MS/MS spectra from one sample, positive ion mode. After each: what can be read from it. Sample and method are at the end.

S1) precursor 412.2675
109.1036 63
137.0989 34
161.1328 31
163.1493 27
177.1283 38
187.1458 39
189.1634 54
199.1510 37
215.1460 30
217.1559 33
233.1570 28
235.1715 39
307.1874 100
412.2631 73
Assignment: Low-mass fragments fit 163.1493 C12H19+, 161.1328 C12H17+. RT 260 s.

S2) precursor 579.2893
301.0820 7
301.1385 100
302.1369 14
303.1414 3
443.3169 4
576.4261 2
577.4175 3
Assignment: Tentative composition C32H44NaO8+. This scan alone may not settle the call. RT 508 s.

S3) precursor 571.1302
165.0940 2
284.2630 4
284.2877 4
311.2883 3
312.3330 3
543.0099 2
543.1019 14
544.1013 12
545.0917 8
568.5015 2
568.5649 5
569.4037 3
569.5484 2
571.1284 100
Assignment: Losses from the precursor: C2H4 to 543.1019. RT 508 s.

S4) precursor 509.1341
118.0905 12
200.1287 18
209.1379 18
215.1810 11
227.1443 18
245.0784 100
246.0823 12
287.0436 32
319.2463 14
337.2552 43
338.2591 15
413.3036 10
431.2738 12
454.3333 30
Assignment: Not annotated. RT 302 s.

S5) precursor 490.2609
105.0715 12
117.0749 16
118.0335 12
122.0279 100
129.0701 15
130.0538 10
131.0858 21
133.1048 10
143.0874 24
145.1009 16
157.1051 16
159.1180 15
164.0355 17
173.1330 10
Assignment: Low-mass fragments fit 173.1330 C13H17+, 159.1180 C12H15+, 145.1009 C11H13+, 131.0858 C10H11+, 129.0701 C10H9+. RT 369 s.

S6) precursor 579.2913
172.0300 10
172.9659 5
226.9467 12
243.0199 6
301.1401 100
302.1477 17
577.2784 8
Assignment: Tentative composition C32H44NaO8+. Estimated probability 0.75. RT 685 s.

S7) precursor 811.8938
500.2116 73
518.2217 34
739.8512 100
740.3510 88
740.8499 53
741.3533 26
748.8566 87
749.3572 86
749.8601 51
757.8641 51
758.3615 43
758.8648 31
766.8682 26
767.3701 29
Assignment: Losses from the precursor: 3 H2O to 757.8641. RT 226 s.

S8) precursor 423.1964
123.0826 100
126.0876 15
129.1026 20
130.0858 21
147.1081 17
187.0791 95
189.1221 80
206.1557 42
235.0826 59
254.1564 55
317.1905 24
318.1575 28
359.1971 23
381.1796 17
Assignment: Unassigned. RT 187 s.

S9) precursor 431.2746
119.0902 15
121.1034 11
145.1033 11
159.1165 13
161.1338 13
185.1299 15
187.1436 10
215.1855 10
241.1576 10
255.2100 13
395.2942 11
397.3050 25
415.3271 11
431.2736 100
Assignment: Tentative composition C24H40NaO5+. This scan alone may not settle the call. RT 331 s.

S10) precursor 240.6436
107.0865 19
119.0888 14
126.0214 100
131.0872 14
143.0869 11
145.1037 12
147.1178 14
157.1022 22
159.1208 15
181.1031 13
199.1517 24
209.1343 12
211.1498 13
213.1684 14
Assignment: No annotation. RT 218 s.

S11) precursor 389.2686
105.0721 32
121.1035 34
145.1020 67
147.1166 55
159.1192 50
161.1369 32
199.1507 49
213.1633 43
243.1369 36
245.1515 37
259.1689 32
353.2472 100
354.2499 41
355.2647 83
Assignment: Losses from the precursor: 2 H2O to 353.2472. Assigned ions: 353.2472 C24H33O2+, 213.1633 C16H21+, 147.1166 C11H15+, 145.1020 C11H13+. Ion C24H37O4+, likely [M+H-2H2O]+ of C24H40O6; structure open. RT 318 s.

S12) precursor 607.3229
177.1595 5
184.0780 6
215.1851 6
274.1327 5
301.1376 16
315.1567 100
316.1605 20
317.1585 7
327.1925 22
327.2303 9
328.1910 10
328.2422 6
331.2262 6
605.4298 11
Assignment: Peaks explained: 327.1925 C19H28NaO3+, 315.1567 C17H24NaO4+. Tentative composition C34H48NaO8+. Estimated probability 0.56. RT 397 s.

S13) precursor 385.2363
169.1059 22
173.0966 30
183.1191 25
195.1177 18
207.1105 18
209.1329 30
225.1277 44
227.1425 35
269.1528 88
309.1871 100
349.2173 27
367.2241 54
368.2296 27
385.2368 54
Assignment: Losses from the precursor: 2 H2O to 349.2173. Assigned ions: 309.1871 C21H25O2+, 269.1528 C18H21O2+. Ion C24H33O4+, likely [M+H]+ of C24H32O4; structure open. Estimated probability 0.71. RT 288 s.
Possible structures for C24H32O4 [M+H]+ (probability): 0.20 CC12CCC(=O)CC1(O)C1CC1C1C2CCC2(C)C1C1CC1C21CCC(=O)O1; 0.80 none of these

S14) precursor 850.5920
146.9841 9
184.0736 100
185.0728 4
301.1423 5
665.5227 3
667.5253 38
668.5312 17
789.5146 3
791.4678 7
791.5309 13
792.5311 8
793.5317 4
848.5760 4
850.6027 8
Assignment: Assigned ions: 184.0736 C5H15NO4P+, 146.9841 C4H4O4P+. Probably PC 40:6;O, C48H84NO9P, as [M+H]+. Estimated probability 0.84. RT 458 s.

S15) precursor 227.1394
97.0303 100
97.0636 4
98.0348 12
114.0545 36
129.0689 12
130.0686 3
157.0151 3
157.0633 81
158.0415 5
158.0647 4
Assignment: Tentative composition C11H19N2O3+. This spectrum alone may not be enough to confirm it. Some main peaks are unassigned, so the spectrum may be mixed. RT 242 s.

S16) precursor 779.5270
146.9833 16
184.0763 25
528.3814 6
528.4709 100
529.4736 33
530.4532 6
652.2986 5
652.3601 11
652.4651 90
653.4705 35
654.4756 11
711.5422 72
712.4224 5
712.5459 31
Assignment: Tentative composition C41H77N2NaO8P+. Another ion of the same compound would help confirm this. Estimated probability 0.54. RT 500 s.

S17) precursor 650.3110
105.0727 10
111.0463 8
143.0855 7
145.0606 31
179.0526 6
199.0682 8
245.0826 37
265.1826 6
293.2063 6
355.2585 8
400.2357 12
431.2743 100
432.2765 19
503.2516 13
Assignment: Low-mass fragments fit 145.0606 C5H9N2O3+, 143.0855 C11H11+. RT 308 s.

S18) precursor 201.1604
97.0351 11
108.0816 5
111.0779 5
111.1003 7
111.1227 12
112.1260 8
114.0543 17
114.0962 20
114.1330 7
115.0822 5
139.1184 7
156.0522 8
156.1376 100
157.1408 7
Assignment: Tentative composition C10H21N2O2+. May be an in-source fragment. Estimated probability 0.59. RT 179 s.

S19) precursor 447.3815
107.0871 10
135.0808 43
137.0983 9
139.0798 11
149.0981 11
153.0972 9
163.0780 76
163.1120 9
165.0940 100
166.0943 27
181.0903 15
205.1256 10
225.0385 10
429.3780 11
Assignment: The ion is C29H51O3+. This scan alone may not settle the call. Some main peaks are unassigned, so the spectrum may be mixed. RT 549 s.

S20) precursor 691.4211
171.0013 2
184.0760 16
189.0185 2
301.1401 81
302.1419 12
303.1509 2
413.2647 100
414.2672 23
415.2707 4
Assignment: Fragment formulas: 413.2647 C24H38NaO4+, 301.1401 C16H22NaO4+. Ion C40H60NaO8+, likely [M+Na]+ of C40H60O8; structure open. Estimated probability 0.81. RT 491 s.

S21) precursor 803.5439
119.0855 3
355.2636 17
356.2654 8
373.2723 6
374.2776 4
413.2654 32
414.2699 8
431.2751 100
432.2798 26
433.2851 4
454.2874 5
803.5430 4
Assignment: Tentative composition C48H76NaO8+. Class: Steroids and steroid derivatives. Estimated probability 0.88. RT 324 s.
Possible structures for C24H38O4 [2M+Na]+ (probability): 0.30 7alpha-hydroxy-3-oxo-5beta-cholan-24-oate, CC(CCC(=O)O)C1CCC2C3C(O)CC4CC(=O)CCC4(C)C3CCC12C; 0.23 Apocholic acid, CC(CCC(=O)O)C1CCC2=C3CCC4CC(O)CCC4(C)C3CC(O)C21C; 0.14 CC(CCC(=O)O)C1CCC2C3CC(=O)C4CC(O)CCC4(C)C3CCC12C; 0.33 none of these

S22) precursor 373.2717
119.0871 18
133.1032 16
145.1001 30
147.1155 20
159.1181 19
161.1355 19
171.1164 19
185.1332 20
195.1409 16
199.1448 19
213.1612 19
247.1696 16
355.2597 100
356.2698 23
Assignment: Fragments: 185.1332 C14H17+, 159.1181 C12H15+, 145.1001 C11H13+. The ion is C24H37O3+. RT 367 s.

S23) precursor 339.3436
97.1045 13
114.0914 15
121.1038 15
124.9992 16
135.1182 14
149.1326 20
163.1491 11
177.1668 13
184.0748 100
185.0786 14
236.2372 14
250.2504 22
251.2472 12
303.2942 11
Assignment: Low-mass fragments fit 135.1182 C10H15+. RT 502 s.

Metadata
Source given for the study: animalia
MS platform: maXis
Preparation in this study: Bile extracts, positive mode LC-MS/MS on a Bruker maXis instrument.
Method: positive mode LC-MS/MS, maXis
Material: bile
Data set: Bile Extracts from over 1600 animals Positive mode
Tags: Bile Acids, Animals, Bile Salts
